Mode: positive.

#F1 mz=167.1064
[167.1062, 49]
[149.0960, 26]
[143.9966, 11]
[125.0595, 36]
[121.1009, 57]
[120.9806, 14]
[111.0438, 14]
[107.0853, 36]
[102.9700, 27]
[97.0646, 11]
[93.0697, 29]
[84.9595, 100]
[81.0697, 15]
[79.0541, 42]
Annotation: C10H15O2+; most likely C10H14O2 as [M+H]+. No structure assigned. (p = 0.75). RT 2.3 min.
Assigned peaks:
79.0541 = C6H7+
81.0697 = C6H9+
93.0697 = C7H9+
97.0646 = C6H9O+
107.0853 = C8H11+
111.0438 = C6H7O2+
121.1009 = C9H13+
125.0595 = C7H9O2+
149.0960 = C10H13O+
167.1062 = precursor
Structure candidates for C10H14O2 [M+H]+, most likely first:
20% Perillic acid, C=C(C)C1CC=C(C(=O)O)CC1
6% myrtenic acid, CC1(C)C2CC=C(C(=O)O)C1C2
74% none of these

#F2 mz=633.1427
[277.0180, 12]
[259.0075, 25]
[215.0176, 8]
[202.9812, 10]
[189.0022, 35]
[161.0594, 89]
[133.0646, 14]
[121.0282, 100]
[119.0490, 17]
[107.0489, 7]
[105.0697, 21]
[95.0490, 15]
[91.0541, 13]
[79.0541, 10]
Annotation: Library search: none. Ranked ion formulas (unconfirmed): C29H29O16+ (97% of fragment height). Top candidate: [M+H]+ of C29H28O16. If C29H29O16+: assigned ions: 277.0180 C9H9O10+, 259.0075 C9H7O9+, 215.0176 C8H7O7+, 189.0022 C6H5O7+, 161.0594 C10H9O2+, 133.0646 C9H9O+, 121.0282 C7H5O2+, 119.0490 C8H7O+, 107.0489 C7H7O+, 105.0697 C8H9+, 95.0490 C6H7O+, 91.0541 C7H7+, 79.0541 C6H7+. RT 2.3 min.

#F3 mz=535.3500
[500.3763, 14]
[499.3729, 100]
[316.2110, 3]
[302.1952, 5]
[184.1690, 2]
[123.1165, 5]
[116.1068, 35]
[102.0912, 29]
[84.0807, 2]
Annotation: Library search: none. No formula scored well. Losses from the precursor: HCl to 499.3729. Low-mass fragments fit 116.1068 C6H14NO+, 102.0912 C5H12NO+. RT 2.4 min.

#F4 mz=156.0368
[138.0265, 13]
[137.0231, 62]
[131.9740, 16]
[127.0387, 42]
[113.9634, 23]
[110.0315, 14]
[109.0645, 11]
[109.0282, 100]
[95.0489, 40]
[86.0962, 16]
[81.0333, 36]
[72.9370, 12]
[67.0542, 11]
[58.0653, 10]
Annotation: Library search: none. No formula scored well. Low-mass fragments fit 95.0489 C6H7O+, 81.0333 C5H5O+. RT 2.2 min.

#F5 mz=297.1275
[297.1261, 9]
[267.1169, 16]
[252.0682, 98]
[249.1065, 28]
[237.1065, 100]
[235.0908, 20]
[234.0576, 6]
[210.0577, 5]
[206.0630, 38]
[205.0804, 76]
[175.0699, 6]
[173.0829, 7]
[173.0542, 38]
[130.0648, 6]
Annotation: Best ion formula, uncertain: C9H18N6NaO4+. A better scan would help confirm this. (p = 0.73). RT 2.2 min.
Assigned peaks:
205.0804 = C6H10N6NaO+
235.0908 = C7H12N6NaO2+
237.1065 = C7H14N6NaO2+
249.1065 = C8H14N6NaO2+
267.1169 = C8H16N6NaO3+
297.1261 = precursor
Structure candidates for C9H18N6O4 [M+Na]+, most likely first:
8% COCN(CO)c1nc(N)nc(N(CO)COC)n1 (in silico)
5% COCN(COC)c1nc(N)nc(N(CO)CO)n1
4% COCNc1nc(NCOC)nc(N(CO)CO)n1
83% none of these

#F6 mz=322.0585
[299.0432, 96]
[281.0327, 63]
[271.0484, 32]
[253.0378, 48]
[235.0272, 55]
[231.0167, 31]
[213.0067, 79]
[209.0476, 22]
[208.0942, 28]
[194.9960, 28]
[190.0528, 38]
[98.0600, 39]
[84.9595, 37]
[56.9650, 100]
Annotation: Probably not a sample metabolite as such: calcium adduct ion, CaC13H16NO6+. (p = 0.72). RT 2.4 min.

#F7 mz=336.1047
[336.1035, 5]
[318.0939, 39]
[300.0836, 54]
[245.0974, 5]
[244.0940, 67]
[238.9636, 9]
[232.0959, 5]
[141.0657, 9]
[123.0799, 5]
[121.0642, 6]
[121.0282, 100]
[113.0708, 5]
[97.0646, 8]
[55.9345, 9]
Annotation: Probably not a sample metabolite as such: calcium adduct ion, CaC8H23N3O7Na+. (p = 0.56). RT 2.5 min.

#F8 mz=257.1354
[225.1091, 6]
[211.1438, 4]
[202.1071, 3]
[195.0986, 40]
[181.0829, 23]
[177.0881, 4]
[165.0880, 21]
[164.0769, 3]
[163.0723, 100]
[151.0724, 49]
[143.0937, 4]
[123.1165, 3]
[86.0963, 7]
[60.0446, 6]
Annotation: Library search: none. Ranked ion formulas (unconfirmed): C11H22NaO5+ (70% of fragment height). Low-mass fragments fit 86.0963 C5H12N+, 60.0446 C2H6NO+. RT 2.5 min.

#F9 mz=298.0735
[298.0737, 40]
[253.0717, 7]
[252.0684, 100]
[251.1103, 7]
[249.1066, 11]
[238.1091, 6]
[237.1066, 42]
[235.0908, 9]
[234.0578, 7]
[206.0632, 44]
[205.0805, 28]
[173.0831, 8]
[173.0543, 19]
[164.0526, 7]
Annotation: C13H16NO5S+; most likely C13H15NO5S as [M+H]+. No structure assigned. (p = 0.86). RT 2.4 min.
Assigned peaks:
164.0526 = C9H10NS+
206.0632 = C11H12NOS+
234.0578 = C12H12NO2S+
252.0684 = C12H14NO3S+
298.0737 = precursor

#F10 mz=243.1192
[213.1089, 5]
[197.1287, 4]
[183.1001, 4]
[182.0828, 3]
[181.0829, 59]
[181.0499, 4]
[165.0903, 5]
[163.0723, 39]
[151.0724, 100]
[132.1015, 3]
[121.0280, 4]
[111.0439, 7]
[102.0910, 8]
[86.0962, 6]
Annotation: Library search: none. No formula scored well. RT 2.3 min.

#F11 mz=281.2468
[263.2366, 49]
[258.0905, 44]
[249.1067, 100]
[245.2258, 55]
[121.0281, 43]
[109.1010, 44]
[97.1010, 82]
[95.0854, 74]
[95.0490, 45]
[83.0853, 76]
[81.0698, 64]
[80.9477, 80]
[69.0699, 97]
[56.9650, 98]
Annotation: Composition C18H33O2+; not identified further. (p = 1.00). RT 2.4 min.
Assigned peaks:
69.0699 = C5H9+
81.0698 = C6H9+
83.0853 = C6H11+
95.0490 = C6H7O+
95.0854 = C7H11+
97.1010 = C7H13+
109.1010 = C8H13+
245.2258 = C18H29+
263.2366 = C18H31O+

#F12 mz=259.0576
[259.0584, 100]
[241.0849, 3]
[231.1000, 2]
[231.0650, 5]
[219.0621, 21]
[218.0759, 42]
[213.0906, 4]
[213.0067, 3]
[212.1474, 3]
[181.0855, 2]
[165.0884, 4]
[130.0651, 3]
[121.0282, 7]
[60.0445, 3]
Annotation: Best ion formula, uncertain: C12H12NaO5+. Another ion of the same compound would help confirm this. RT 2.3 min.

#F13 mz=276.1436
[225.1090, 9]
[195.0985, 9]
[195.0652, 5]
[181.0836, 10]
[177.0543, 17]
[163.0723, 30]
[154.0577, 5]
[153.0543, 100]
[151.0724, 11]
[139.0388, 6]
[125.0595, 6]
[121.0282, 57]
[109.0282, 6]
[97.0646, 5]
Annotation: Probably not a sample metabolite as such: calcium adduct ion, CaC7H25N4O3Na+. (p = 0.50). RT 2.4 min.

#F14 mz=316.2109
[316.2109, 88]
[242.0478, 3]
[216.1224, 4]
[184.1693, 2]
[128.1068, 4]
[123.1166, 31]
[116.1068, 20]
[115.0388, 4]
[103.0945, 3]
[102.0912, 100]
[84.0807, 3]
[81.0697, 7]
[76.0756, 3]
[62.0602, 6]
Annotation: Tentatively COC(=O)CCC(=O)OCCN1C(C)(C)CC(O)CC1(C)C or a related isomer (C16H29NO5, [M+H]+). (p = 0.52). RT 2.4 min.
Assigned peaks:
62.0602 = C2H8NO+
81.0697 = C6H9+
102.0912 = C5H12NO+
116.1068 = C6H14NO+
123.1166 = C9H15+
128.1068 = C7H14NO+
216.1224 = C10H18NO4+
316.2109 = precursor
Structure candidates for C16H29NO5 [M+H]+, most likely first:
21% COC(=O)CCC(=O)OCCN1C(C)(C)CC(O)CC1(C)C
6% C=C(CC(=O)OC)OOCCN1C(C)(C)CC(O)CC1(C)C
5% COC(=O)CCC(=O)OCCN1C(C)(C)CCC(O)C1(C)C
3% COC(=O)CCC(=O)OC1CC(C)(C)N(CCO)C(C)(C)C1 (in silico)
65% none of these

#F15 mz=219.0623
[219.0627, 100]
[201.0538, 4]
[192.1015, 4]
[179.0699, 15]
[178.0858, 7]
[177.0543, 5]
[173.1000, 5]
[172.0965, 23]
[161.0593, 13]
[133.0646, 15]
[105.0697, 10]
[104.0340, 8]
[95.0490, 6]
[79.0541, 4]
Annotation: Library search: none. No formula scored well. Low-mass fragments fit 105.0697 C8H9+, 104.0340 C3H6NO3+, 95.0490 C6H7O+, 79.0541 C6H7+. RT 2.2 min.

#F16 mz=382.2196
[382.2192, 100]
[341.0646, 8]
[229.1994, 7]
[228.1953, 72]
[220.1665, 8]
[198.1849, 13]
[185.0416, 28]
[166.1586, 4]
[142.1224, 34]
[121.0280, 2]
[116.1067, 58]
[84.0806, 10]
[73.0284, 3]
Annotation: C18H33NNaO6+; most likely C18H33NO6 as [M+Na]+. No structure assigned. Another ion of the same compound would help confirm this. (p = 0.88). RT 2.2 min.
Assigned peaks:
73.0284 = C3H5O2+
84.0806 = C5H10N+
116.1067 = C6H14NO+
142.1224 = C8H16NO+
166.1586 = C11H20N+
185.0416 = C6H10NaO5+
198.1849 = C12H24NO+
220.1665 = C12H23NNaO+
228.1953 = C13H26NO2+
382.2192 = precursor

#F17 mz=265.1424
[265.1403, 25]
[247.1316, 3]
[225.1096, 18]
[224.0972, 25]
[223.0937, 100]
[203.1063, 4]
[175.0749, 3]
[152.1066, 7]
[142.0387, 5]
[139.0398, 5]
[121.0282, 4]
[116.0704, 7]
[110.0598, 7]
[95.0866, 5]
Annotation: Composition C15H21O4+; not identified further. A better scan would help confirm this. Some main peaks are unassigned, so the spectrum may be mixed. RT 2.3 min.

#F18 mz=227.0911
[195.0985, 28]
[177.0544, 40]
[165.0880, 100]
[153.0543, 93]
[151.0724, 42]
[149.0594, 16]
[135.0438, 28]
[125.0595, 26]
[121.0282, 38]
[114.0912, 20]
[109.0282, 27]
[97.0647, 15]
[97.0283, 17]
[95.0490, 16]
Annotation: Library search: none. No formula scored well. Losses from the precursor: C5H8O4 to 95.0490. Low-mass fragments fit 153.0543 C8H9O3+, 125.0595 C7H9O2+, 109.0282 C6H5O2+, 97.0647 C6H9O+, 97.0283 C5H5O2+, 95.0490 C6H7O+. RT 2.4 min.

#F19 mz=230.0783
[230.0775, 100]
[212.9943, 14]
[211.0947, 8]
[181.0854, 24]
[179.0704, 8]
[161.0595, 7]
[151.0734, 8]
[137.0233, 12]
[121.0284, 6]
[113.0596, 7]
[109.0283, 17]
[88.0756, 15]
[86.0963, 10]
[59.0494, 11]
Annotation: C11H13NNaO3+; most likely C11H13NO3 as [M+Na]+. No structure assigned. A better scan would help confirm this. (p = 0.75). RT 2.4 min.
Assigned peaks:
59.0494 = C3H7O+
88.0756 = C4H10NO+
109.0283 = C6H5O2+
113.0596 = C6H9O2+
121.0284 = C7H5O2+
137.0233 = C7H5O3+
161.0595 = C10H9O2+
179.0704 = C10H11O3+
181.0854 = C10H13O3+
230.0775 = precursor

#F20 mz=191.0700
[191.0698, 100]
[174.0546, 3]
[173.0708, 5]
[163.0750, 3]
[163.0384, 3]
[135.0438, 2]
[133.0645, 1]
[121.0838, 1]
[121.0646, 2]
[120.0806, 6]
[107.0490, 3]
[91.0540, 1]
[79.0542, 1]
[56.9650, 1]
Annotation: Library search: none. No formula scored well. Losses from the precursor: CO to 163.0750, C2H4 to 163.0384. Low-mass fragments fit 121.0646 C8H9O+, 107.0490 C7H7O+, 91.0540 C7H7+, 79.0542 C6H7+. Possible markers: 91.0540 (benzyl or tropylium). RT 2.2 min.

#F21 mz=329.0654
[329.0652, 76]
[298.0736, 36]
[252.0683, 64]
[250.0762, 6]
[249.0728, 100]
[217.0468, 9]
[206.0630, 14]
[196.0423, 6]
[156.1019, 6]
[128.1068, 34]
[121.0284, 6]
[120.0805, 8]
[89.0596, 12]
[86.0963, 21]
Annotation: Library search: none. No formula scored well. Low-mass fragments fit 128.1068 C7H14NO+, 120.0805 C8H10N+, 89.0596 C4H9O2+, 86.0963 C5H12N+. Possible markers: 86.0963 (leucine or isoleucine immonium). RT 2.2 min.

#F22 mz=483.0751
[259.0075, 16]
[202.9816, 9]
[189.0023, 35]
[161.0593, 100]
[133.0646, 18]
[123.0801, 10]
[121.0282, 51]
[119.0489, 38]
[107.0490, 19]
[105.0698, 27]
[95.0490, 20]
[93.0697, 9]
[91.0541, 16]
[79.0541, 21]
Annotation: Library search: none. Ranked ion formulas (unconfirmed): C20H19O14+ (94% of fragment height); C14H20N4O13P+ (97% of fragment height). If C20H19O14+: fragment formulas: 259.0075 C9H7O9+, 189.0023 C6H5O7+, 161.0593 C10H9O2+, 133.0646 C9H9O+, 123.0801 C8H11O+, 121.0282 C7H5O2+, 119.0489 C8H7O+, 107.0490 C7H7O+, 105.0698 C8H9+, 95.0490 C6H7O+, 93.0697 C7H9+, 91.0541 C7H7+, 79.0541 C6H7+. RT 2.3 min.

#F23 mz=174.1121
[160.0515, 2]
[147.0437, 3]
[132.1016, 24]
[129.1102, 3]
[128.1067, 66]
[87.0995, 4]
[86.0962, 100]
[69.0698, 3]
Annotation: Tentatively N-acetyl-l-leucine, CC(=O)NC(CC(C)C)C(=O)O or a related isomer (C8H15NO3, [M+H]+). (p = 0.64). RT 2.2 min.
Assigned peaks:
86.0962 = C5H12N+
128.1067 = C7H14NO+
132.1016 = C6H14NO2+
Structure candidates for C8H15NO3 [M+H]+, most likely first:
64% N-acetyl-l-leucine, CC(=O)NC(CC(C)C)C(=O)O
6% N-Acetyl-allo-isoleucine, CCC(C)C(NC(C)=O)C(=O)O
6% N-acetyl-d-norleucine, CCCCC(NC(C)=O)C(=O)O
24% none of these

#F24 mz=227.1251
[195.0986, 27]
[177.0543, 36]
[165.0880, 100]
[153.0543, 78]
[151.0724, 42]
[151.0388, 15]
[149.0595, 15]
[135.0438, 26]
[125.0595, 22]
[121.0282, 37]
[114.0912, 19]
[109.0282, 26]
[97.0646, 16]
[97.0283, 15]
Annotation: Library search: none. No formula scored well. Losses from the precursor: CH4O to 195.0986. Low-mass fragments fit 153.0543 C8H9O3+. RT 2.4 min.

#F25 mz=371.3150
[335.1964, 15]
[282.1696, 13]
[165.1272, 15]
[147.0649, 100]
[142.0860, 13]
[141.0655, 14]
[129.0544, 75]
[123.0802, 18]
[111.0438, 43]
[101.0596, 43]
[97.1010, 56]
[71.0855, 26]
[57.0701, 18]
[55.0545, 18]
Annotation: Likely Di(2-ethylhexyl) adipate, CCCCC(CC)COC(=O)CCCCC(=O)OCC(CC)CCCC (C22H42O4, [M+H]+). Class: Fatty Acyls. (p = 0.77). RT 2.5 min.
Assigned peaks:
55.0545 = C4H7+
57.0701 = C4H9+
71.0855 = C5H11+
97.1010 = C7H13+
101.0596 = C5H9O2+
111.0438 = C6H7O2+
123.0802 = C8H11O+
129.0544 = C6H9O3+
147.0649 = C6H11O4+
165.1272 = C11H17O+
Structure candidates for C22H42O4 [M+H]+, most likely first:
77% Di(2-ethylhexyl) adipate, CCCCC(CC)COC(=O)CCCCC(=O)OCC(CC)CCCC
5% Dioctyl adipate, CCCCCCCCOC(=O)CCCCC(=O)OCCCCCCCC
18% none of these

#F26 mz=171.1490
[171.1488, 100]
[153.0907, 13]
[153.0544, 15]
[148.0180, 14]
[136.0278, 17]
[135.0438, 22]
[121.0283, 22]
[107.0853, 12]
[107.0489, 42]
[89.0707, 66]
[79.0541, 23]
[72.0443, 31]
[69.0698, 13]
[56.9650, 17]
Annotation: Best ion formula, uncertain: C9H19N2O+. RT 2.2 min.

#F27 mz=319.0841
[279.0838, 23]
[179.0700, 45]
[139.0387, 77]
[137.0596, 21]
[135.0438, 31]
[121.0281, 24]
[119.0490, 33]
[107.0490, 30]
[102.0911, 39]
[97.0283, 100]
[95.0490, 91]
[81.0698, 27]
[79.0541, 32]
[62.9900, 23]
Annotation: Best ion formula, uncertain: C13H19O7S+. (p = 0.63). RT 2.3 min.
Assigned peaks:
62.9900 = CH3OS+
79.0541 = C6H7+
81.0698 = C6H9+
95.0490 = C6H7O+
97.0283 = C5H5O2+
107.0490 = C7H7O+
119.0490 = C8H7O+
121.0281 = C7H5O2+
135.0438 = C8H7O2+
137.0596 = C8H9O2+
139.0387 = C7H7O3+
179.0700 = C10H11O3+

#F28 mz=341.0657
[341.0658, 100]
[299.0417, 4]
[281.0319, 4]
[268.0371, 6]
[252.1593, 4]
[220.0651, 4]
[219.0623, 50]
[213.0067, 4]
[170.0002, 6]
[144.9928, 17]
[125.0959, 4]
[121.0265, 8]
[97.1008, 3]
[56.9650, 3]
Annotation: C13H18NaO7S+; most likely C13H18O7S as [M+Na]+. No structure assigned. (p = 0.90). RT 2.2 min.
Assigned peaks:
97.1008 = C7H13+
121.0265 = C5H6NaO2+
125.0959 = C8H13O+
144.9928 = C3H6NaO3S+
213.0067 = C5H9O7S+
219.0623 = C10H12NaO4+
268.0371 = C10H13NaO5S+•
341.0658 = precursor

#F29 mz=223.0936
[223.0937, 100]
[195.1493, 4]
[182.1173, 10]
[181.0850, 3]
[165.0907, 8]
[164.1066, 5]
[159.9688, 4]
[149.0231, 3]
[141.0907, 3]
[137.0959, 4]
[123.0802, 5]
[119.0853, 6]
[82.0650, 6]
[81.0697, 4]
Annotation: C10H16NaO4+; most likely C10H16O4 as [M+Na]+. No structure assigned. (p = 0.78). RT 2.2 min.
Assigned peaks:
81.0697 = C6H9+
119.0853 = C9H11+
123.0802 = C8H11O+
137.0959 = C9H13O+
141.0907 = C8H13O2+
165.0907 = C10H13O2+
181.0850 = C10H13O3+
223.0937 = precursor

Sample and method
Species: Alternaria
MS platform: Q Exactive
Time: 3 weeks
Method: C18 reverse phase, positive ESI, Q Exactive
Material: fungal culture extract
Extract: ethyl acetate
Dataset: Chemical and Genetic Fungal Diversity
Repository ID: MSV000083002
